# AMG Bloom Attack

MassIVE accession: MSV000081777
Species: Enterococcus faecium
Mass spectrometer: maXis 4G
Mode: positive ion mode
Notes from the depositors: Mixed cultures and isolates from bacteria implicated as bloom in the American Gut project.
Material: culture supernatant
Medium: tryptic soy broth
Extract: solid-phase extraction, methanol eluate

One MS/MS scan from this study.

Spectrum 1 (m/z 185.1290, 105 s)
74.942;3
84.036;3
86.095;26 "C5H12N+ loss of C4H5NO2"
91.052;4 "C2H7N2O2+ loss of C7H10"
111.044;5 "C6H7O2+ loss of C3H10N2"
114.093;7
116.970;3
118.937;3
121.952;4
129.067;6 "C5H9N2O2+ loss of C4H8"
132.979;4
135.967;9
140.108;23 "C8H14NO+ loss of CH3NO"
146.956;4
149.978;3
157.131;8 "C8H17N2O+ loss of CO"
160.970;8
161.017;5
166.102;4
178.981;2
185.129;100 "C9H17N2O2+ (precursor)"
C9H17N2O2+; most likely C9H16N2O2 as [M+H]+. No structure assigned.
Possible structures for C9H16N2O2 [M+H]+ (probability): 3-methyl-6-(2-methylpropyl)piperazine-2,5-dione, CC(C)CC1NC(=O)C(C)NC1=O (0.08); 1,3-dimethyl-6-propylpiperazine-2,5-dione, CCCC1C(=O)NC(C)C(=O)N1C (0.03); not listed (0.89)
